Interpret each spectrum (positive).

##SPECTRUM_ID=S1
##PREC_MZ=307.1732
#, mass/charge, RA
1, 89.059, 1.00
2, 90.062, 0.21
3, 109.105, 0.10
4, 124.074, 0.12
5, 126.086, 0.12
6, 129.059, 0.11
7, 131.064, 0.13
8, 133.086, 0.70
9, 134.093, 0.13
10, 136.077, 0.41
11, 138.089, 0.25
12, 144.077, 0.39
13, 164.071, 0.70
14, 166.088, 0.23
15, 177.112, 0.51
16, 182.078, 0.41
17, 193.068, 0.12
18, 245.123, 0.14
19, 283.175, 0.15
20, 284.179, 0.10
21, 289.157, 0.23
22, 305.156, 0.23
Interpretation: Best ion formula, uncertain: C14H27O7+. A better scan would help confirm this. RT = 2.2 min

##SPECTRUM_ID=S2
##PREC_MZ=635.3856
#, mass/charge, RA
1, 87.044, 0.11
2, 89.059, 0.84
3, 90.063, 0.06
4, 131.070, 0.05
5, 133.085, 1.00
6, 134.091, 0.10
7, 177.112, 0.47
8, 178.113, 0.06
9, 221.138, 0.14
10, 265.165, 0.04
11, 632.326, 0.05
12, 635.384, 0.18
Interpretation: Likely HO-PEG14-OH, OCCOCCOCCOCCOCCOCCOCCOCCOCCOCCOCCOCCOCCOCCO (C28H58O15, [M+H]+). Estimated probability 0.79. RT = 2.3 min.
Annotated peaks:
- 635.384 precursor
- 221.138 C10H21O5+ from *CCOCCOCCOCCOCCO
- 177.112 C8H17O4+ from *CCOCCOCCOCCO
- 133.085 C6H13O3+ from *CCOCCOCCO
- 131.070 C6H11O3+
- 89.059 C4H9O2+ from *CCOCCO
- 87.044 C4H7O2+
Structure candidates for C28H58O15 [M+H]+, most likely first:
- HO-PEG14-OH, OCCOCCOCCOCCOCCOCCOCCOCCOCCOCCOCCOCCOCCOCCO: 79%
- not listed: 21%

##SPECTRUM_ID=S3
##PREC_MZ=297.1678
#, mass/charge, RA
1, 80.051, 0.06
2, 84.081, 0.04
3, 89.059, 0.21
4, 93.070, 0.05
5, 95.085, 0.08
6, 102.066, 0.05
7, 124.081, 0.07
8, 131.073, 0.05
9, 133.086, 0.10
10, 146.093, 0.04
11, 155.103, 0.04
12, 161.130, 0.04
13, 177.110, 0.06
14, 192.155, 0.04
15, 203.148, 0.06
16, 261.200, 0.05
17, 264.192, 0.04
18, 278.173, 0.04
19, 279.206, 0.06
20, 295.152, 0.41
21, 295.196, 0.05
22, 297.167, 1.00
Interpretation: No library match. No confident formula. Low-mass fragments fit 133.086 C6H13O3+, 95.085 C7H11+, 93.070 C7H9+, 89.059 C4H9O2+, 84.081 C5H10N+. RT = 2.3 min

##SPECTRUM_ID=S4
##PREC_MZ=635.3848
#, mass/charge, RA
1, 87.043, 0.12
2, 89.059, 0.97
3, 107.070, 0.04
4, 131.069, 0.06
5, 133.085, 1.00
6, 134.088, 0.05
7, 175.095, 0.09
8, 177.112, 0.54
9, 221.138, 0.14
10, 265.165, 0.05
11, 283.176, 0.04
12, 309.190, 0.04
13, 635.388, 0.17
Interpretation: Likely HO-PEG14-OH, OCCOCCOCCOCCOCCOCCOCCOCCOCCOCCOCCOCCOCCOCCO (C28H58O15, [M+H]+). Estimated probability 0.81. RT = 2.3 min.
Annotated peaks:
- 635.388 precursor
- 309.190 C14H29O7+ from *CCOCCOCCOCCOCCOCCOCCO
- 283.176 C12H27O7+ from *OCCOCCOCCOCCOCCOCCO
- 265.165 C12H25O6+ from *CCOCCOCCOCCOCCOCCO
- 221.138 C10H21O5+ from *CCOCCOCCOCCOCCO
- 177.112 C8H17O4+ from *CCOCCOCCOCCO
- 175.095 C8H15O4+
- 133.085 C6H13O3+ from *CCOCCOCCO
- 131.069 C6H11O3+
- 107.070 C4H11O3+ from *OCCOCCO
- 89.059 C4H9O2+ from *CCOCCO
- 87.043 C4H7O2+
Structure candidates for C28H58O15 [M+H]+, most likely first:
- HO-PEG14-OH, OCCOCCOCCOCCOCCOCCOCCOCCOCCOCCOCCOCCOCCOCCO: 81%
- not listed: 19%

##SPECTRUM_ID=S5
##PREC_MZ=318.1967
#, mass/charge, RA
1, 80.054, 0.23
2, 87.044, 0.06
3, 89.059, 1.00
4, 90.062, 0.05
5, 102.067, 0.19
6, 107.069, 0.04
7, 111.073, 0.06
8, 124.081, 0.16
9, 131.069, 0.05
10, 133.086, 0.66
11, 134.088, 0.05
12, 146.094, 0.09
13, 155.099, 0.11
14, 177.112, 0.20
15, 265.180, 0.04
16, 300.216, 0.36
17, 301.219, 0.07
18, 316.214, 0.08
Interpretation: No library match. No confident formula. Low-mass fragments fit 89.059 C4H9O2+, 87.044 C4H7O2+. RT = 2.3 min

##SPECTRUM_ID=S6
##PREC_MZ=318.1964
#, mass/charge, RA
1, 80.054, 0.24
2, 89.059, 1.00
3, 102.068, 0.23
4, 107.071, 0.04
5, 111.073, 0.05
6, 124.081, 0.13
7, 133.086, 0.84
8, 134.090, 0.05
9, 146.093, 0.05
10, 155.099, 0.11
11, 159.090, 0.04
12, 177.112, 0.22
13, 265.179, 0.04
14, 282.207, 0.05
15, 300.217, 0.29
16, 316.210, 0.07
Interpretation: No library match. No confident formula. Low-mass fragments fit 89.059 C4H9O2+. RT = 2.3 min

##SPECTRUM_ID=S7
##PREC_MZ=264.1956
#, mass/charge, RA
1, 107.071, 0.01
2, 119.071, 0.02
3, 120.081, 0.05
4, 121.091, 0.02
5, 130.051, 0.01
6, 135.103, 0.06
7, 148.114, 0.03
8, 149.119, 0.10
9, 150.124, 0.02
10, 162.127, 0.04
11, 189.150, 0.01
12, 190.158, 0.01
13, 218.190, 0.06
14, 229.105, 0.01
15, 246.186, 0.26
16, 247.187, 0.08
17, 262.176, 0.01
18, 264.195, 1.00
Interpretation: C16H26NO2+; most likely C16H25NO2 as [M+H]+. No structure assigned. RT = 2.3 min

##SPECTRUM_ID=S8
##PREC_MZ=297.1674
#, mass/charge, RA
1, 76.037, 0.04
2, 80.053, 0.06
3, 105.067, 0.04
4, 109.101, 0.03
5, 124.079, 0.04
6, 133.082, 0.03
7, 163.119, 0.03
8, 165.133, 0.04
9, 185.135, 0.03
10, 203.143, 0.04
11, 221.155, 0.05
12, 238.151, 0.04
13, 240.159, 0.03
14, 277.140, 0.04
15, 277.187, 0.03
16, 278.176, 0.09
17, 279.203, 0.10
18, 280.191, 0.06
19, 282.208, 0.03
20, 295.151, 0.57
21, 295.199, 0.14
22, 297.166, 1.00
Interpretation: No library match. No confident formula. Low-mass fragments fit 109.101 C8H13+. RT = 2.4 min

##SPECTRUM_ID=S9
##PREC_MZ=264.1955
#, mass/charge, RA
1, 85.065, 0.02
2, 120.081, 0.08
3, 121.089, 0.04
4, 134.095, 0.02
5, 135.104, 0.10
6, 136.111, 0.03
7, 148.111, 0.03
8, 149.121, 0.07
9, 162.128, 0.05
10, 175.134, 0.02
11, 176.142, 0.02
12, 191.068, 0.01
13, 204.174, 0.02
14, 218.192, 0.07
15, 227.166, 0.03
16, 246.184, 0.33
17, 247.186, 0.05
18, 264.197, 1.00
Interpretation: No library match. Ranked ion formulas (unconfirmed): C16H26NO2+, score 0.92. If right, neutral C16H25NO2, [M+H]+. Assuming C16H26NO2+: main product ions: 246.184 C16H24NO+, 204.174 C14H22N+, 176.142 C12H18N+, 162.128 C11H16N+, 148.111 C10H14N+, 136.111 C9H14N+, 134.095 C9H12N+, 120.081 C8H10N+, 85.065 C5H9O+. Neutral losses: H2O to 246.184. RT = 2.4 min

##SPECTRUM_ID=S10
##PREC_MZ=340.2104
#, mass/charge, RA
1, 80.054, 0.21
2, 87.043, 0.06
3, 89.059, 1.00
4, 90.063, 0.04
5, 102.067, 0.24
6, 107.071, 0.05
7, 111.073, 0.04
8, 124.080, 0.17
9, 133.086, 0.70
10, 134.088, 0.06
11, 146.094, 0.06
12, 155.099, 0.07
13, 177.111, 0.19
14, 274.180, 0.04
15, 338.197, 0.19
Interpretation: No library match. Ranked ion formulas (unconfirmed): C18H30NO5+, score 0.75. If right, neutral C18H29NO5, [M+H]+. Low-mass fragments fit 133.086 C6H13O3+, 89.059 C4H9O2+. RT = 2.4 min

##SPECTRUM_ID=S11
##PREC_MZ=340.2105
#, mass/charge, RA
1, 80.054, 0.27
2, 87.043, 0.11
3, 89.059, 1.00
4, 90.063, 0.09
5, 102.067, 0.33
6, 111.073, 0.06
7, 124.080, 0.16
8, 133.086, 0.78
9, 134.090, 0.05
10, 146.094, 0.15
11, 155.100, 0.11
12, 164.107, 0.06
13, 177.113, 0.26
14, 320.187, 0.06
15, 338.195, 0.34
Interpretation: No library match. Ranked ion formulas (unconfirmed): C18H30NO5+, score 0.20. Low-mass fragments fit 164.107 C10H14NO+, 133.086 C6H13O3+, 89.059 C4H9O2+, 87.043 C4H7O2+. RT = 2.4 min

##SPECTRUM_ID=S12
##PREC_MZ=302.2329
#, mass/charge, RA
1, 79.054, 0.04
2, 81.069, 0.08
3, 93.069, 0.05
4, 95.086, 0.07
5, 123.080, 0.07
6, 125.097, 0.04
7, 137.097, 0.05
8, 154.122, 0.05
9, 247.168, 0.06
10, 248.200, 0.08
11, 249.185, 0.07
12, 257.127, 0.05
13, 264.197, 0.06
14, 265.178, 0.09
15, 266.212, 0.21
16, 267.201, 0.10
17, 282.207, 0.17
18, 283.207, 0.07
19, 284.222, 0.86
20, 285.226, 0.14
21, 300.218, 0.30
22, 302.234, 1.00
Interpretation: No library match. Ranked ion formulas (unconfirmed): C16H32NO4+, score 0.93. If right, neutral C16H31NO4, [M+H]+. Assuming C16H32NO4+: peaks explained: 284.222 C16H30NO3+, 266.212 C16H28NO2+, 249.185 C16H25O2+, 248.200 C16H26NO+, 154.122 C9H16NO+, 123.080 C8H11O+, 93.069 C7H9+, 81.069 C6H9+, 79.054 C6H7+. Neutral losses: H2O to 284.222, 2 H2O to 266.212. RT = 2.4 min

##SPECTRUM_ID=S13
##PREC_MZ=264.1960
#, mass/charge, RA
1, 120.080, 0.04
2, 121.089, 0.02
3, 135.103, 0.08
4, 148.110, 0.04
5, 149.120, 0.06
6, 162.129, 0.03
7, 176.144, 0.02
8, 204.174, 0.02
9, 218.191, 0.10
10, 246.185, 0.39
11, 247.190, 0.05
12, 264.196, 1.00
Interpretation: C16H26NO2+; most likely C16H25NO2 as [M+H]+. No structure assigned. A better scan would help confirm this. Estimated probability 0.75. RT = 2.4 min.
Annotated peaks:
- 264.196 precursor
- 246.185 C16H24NO+ (loss of H2O)
- 218.191 C15H24N+ (loss of CH2O2)
- 204.174 C14H22N+ (loss of C2H4O2)
- 149.120 C10H15N+•
- 135.103 C9H13N+•
- 120.080 C8H10N+ (loss of C8H16O2)
Structure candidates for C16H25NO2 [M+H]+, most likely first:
- Fawcettimine, CC1CC2CC(=O)C3CCCN4CCCC23C4(O)C1: 13%
- Lycodoline, CC1CC2CC(=O)C3CCCN4CCCC2(O)C34C1: 12%
- CC1CCC2(O)N3CCCC4C(=O)CC1C42CCC3: 5%
- not listed: 70%

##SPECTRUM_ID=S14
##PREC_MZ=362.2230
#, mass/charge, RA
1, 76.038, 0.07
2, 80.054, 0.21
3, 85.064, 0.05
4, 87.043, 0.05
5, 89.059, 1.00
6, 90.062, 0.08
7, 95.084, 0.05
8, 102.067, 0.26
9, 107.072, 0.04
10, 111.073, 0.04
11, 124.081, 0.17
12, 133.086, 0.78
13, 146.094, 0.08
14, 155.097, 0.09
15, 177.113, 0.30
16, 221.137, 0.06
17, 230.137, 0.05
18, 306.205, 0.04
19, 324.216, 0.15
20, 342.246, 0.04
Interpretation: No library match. No confident formula. Low-mass fragments fit 133.086 C6H13O3+, 89.059 C4H9O2+. RT = 2.4 min

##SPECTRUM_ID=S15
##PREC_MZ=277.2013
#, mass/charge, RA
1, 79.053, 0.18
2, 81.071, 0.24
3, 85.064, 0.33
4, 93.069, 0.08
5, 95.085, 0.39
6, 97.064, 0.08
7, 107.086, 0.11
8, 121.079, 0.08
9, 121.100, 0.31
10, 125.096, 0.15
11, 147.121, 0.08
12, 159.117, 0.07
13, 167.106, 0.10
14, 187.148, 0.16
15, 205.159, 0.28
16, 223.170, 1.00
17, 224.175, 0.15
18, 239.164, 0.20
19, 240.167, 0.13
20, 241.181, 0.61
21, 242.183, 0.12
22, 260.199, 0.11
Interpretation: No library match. No confident formula. Neutral losses: 3 H2O to 223.170. Low-mass fragments fit 85.064 C5H9O+. RT = 2.5 min

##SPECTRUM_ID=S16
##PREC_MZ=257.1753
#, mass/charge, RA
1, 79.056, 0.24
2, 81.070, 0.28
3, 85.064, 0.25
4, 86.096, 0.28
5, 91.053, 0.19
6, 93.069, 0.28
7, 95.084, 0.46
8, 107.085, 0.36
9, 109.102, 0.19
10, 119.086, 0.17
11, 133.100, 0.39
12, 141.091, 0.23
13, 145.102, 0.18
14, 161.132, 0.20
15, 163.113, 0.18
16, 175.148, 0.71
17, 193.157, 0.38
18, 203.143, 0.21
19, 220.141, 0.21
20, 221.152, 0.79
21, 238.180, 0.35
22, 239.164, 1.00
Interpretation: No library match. No confident formula. Neutral losses: H2O to 239.164, 3 H2O to 203.143. Low-mass fragments fit 141.091 C8H13O2+, 107.085 C8H11+, 93.069 C7H9+, 86.096 C5H12N+, 81.070 C6H9+. RT = 2.5 min

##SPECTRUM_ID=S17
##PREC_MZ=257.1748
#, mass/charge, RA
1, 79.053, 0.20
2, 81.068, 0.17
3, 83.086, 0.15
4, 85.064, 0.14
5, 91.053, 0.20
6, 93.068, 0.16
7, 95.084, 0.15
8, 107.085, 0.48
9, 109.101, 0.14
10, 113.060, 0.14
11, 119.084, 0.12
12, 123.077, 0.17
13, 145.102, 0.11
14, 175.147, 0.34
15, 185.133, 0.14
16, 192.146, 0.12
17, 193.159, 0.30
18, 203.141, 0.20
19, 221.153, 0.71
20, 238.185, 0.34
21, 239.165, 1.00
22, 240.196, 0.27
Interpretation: The ion is C14H25O4+. RT = 2.5 min

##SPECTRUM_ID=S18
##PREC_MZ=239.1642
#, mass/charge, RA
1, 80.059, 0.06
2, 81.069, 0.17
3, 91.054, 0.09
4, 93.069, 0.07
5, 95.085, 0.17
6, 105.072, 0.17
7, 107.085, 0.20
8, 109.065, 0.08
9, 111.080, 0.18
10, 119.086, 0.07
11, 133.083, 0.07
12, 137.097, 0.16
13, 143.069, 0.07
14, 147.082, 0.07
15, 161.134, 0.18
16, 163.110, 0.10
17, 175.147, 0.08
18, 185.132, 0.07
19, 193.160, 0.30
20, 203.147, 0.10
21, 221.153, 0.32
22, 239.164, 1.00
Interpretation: The ion is C14H23O3+. RT = 2.5 min

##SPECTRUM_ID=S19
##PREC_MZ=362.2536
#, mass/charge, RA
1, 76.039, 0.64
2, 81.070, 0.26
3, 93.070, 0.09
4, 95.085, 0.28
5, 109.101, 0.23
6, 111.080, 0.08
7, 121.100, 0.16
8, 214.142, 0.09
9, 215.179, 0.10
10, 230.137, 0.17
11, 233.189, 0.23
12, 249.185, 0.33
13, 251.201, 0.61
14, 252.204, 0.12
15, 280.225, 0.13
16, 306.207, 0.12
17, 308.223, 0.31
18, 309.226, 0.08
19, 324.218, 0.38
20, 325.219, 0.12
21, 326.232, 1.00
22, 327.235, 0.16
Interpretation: Best ion formula, uncertain: C18H36NO6+. The call may need more than this one scan. Estimated probability 0.69. RT = 2.5 min.
Annotated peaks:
- 326.232 C18H32NO4+ (loss of 2 H2O)
- 308.223 C18H30NO3+ (loss of 3 H2O)
- 280.225 C17H30NO2+ (loss of CH6O4)
- 251.201 C16H27O2+ (loss of C2H9NO4)
- 249.185 C16H25O2+ (loss of C2H11NO4)
- 233.189 C16H25O+ (loss of C2H11NO5)
- 230.137 C11H20NO4+ (loss of C7H16O2)
- 215.179 C16H23+ (loss of C2H13NO6)
- 214.142 C11H20NO3+ (loss of C7H16O3)
- 121.100 C9H13+
- 111.080 C7H11O+
- 109.101 C8H13+
- 95.085 C7H11+
- 93.070 C7H9+
- 81.070 C6H9+
- 76.039 C2H6NO2+
Structure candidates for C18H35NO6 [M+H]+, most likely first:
- O=C(O)CNC(=O)CCCCCCCC(O)C(O)CCCCCCO (in silico): 12%
- not listed: 88%

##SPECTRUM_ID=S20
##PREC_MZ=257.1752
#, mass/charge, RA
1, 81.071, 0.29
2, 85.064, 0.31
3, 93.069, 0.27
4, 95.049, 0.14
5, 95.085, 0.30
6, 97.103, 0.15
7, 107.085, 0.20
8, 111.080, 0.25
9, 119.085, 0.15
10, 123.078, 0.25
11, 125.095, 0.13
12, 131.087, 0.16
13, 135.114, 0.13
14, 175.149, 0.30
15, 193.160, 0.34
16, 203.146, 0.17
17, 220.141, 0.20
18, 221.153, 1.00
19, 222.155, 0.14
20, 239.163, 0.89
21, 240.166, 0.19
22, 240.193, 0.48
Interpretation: Best ion formula, uncertain: C14H25O4+. Estimated probability 0.84. RT = 2.5 min.
Annotated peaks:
- 239.163 C14H23O3+ (loss of H2O)
- 221.153 C14H21O2+ (loss of 2 H2O)
- 125.095 C8H13O+ (loss of C6H12O3)
- 119.085 C9H11+ (loss of C5H14O4)
- 111.080 C7H11O+ (loss of C7H14O3)
- 107.085 C8H11+ (loss of C6H14O4)
- 95.085 C7H11+ (loss of C7H14O4)
- 95.049 C6H7O+ (loss of C8H18O3)
- 93.069 C7H9+ (loss of C7H16O4)
- 85.064 C5H9O+ (loss of C9H16O3)
- 81.071 C6H9+ (loss of C8H16O4)

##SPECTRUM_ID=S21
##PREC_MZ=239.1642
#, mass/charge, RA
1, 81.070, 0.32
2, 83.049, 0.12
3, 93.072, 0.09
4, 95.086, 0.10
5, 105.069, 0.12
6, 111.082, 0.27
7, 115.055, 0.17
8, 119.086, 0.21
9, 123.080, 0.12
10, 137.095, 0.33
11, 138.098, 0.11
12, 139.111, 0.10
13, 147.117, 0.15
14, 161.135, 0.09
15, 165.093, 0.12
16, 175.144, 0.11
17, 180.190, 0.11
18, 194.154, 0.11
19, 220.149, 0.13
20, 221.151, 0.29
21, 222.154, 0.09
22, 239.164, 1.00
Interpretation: The ion is C14H23O3+. RT = 2.5 min

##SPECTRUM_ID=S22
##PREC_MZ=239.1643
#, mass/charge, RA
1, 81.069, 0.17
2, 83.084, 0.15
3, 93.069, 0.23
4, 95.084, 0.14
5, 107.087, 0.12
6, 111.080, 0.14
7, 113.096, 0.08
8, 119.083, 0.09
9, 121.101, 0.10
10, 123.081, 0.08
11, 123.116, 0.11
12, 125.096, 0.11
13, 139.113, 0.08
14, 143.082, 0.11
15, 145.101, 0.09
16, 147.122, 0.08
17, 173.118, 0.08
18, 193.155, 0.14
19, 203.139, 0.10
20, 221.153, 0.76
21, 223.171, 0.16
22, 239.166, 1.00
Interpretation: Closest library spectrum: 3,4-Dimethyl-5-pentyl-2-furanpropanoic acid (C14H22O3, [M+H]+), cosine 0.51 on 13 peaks; too weak to name it. Ranked ion formulas (unconfirmed): C14H23O3+, score 0.86. If right, neutral C14H22O3, [M+H]+. Assuming C14H23O3+: fragment formulas: 221.153 C14H21O2+, 173.118 C9H17O3+, 145.101 C11H13+, 125.096 C8H13O+, 123.116 C9H15+, 123.081 C8H11O+, 121.101 C9H13+, 113.096 C7H13O+, 111.080 C7H11O+, 95.084 C7H11+, 93.069 C7H9+, 83.084 C6H11+. Neutral losses: H2O to 221.153. RT = 2.5 min

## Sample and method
Organism: Homo sapiens
Mass spectrometer: maXis
Method: maXis QTOF LC-MS
Treatment: diet with more than 30 types of plants
Dataset: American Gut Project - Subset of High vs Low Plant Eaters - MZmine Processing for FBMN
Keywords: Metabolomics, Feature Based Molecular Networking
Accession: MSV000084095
